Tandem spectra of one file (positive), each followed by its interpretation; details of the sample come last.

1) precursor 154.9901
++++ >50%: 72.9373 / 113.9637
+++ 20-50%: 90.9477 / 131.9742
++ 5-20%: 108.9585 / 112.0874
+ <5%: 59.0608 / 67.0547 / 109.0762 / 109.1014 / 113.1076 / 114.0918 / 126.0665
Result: Reads as inorganic or metal-containing ion. Observed at 4.8 min.

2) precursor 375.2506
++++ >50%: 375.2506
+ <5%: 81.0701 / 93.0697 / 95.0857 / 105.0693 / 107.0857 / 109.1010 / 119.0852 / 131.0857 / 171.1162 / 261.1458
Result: Fragments with one fitting formula: 109.1010 C8H13+, 105.0693 C8H9+, 81.0701 C6H9+. Formula candidates: C21H36NaO4+ (100% of fragment height). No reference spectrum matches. Observed at 4.7 min.

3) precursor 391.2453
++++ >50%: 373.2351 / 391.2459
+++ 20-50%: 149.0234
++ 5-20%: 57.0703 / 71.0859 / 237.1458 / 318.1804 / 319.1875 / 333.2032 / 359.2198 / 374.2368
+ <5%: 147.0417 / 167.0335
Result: Precursor loses H2O to 373.2351, CH4O to 359.2198. Ion C21H36NaO5+, likely [M+Na]+ of C21H36O5; structure open. This scan alone may not settle the call. Observed at 4.7 min.

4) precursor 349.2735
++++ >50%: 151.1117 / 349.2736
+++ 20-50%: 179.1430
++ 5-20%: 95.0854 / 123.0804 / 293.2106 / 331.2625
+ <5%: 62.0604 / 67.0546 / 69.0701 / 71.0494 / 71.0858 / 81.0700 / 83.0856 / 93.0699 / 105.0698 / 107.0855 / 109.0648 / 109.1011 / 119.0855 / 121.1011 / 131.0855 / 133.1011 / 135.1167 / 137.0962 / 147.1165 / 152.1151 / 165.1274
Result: Precursor loses H2O to 331.2625, C4H8 to 293.2106. Peaks explained: 331.2625 C22H35O2+, 293.2106 C18H29O3+, 179.1430 C12H19O+, 151.1117 C10H15O+, 123.0804 C8H11O+, 95.0854 C7H11+. Tentatively 12,15-Epoxy-13,14-dimethyleicosa-10,12,14-trienoic acid, CCCCCc1oc(C=CCCCCCCCCC(=O)O)c(C)c1C or a related isomer (C22H36O3, [M+H]+). Observed at 4.8 min.
Possible structures for C22H36O3 [M+H]+ (probability): 50% 12,15-Epoxy-13,14-dimethyleicosa-10,12,14-trienoic acid, CCCCCc1oc(C=CCCCCCCCCC(=O)O)c(C)c1C; 50% other

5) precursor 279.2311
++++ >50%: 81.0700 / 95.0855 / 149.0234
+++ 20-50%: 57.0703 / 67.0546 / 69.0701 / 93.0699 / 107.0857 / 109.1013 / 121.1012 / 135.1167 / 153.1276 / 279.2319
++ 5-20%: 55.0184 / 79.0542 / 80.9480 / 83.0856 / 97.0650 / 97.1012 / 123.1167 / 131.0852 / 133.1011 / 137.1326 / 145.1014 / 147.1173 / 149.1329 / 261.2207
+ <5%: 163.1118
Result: Main product ions: 95.0855 C7H11+, 81.0700 C6H9+, 69.0701 C5H9+, 67.0546 C5H7+. Composition C18H31O2+; not identified further. Observed at 4.8 min.

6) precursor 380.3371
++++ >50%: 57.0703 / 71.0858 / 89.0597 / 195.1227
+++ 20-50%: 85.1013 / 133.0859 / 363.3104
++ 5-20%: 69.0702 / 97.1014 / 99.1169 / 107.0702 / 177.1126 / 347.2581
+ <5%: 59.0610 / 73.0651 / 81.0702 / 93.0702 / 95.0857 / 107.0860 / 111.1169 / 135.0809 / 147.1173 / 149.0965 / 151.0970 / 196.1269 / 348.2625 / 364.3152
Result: Precursor loses NH3 to 363.3104. Main product ions: 195.1227 C8H19O5+, 71.0858 C5H11+, 57.0703 C4H9+. [M+NH4]+ of C20H42O5; probably 3,6,9,12-Tetraoxatetracosan-1-ol, CCCCCCCCCCCCOCCOCCOCCOCCO or a near isomer. Observed at 4.7 min.
Possible structures for C20H42O5 [M+NH4]+ (probability): 78% 3,6,9,12-Tetraoxatetracosan-1-ol, CCCCCCCCCCCCOCCOCCOCCOCCO; 5% 2-[2-[2-[2-(5-methylundecoxy)ethoxy]ethoxy]ethoxy]ethanol, CCCCCCC(C)CCCCOCCOCCOCCOCCO; 17% other

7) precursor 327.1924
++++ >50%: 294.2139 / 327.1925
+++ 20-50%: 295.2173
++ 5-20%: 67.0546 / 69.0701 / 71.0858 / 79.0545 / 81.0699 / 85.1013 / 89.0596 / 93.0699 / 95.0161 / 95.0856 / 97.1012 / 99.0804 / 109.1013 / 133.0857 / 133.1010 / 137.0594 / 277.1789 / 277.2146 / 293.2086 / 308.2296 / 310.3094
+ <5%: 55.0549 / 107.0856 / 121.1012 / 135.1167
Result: Composition C19H28NaO3+; not identified further. This scan alone may not settle the call. Much of the strong signal is not assigned to this ion. Observed at 4.8 min.

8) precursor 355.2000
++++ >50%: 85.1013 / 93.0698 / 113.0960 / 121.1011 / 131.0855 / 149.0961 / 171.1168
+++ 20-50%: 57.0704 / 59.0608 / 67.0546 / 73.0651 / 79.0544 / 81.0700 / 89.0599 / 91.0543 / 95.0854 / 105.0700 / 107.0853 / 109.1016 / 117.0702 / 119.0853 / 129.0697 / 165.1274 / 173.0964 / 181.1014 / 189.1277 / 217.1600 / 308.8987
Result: Fragments with one fitting formula: 171.1168 C13H15+, 113.0960 C7H13O+, 85.1013 C6H13+. Formula candidates: C21H27N2O3+ (100% of fragment height). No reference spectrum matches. Observed at 4.7 min.

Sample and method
Source given for the study: environmental samples
Acquired on: Q Exactive
Preparation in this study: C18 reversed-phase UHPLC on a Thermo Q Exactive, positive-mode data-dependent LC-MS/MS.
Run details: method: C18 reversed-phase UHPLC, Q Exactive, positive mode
Dataset: EMP 500 Metabolomics
Tags: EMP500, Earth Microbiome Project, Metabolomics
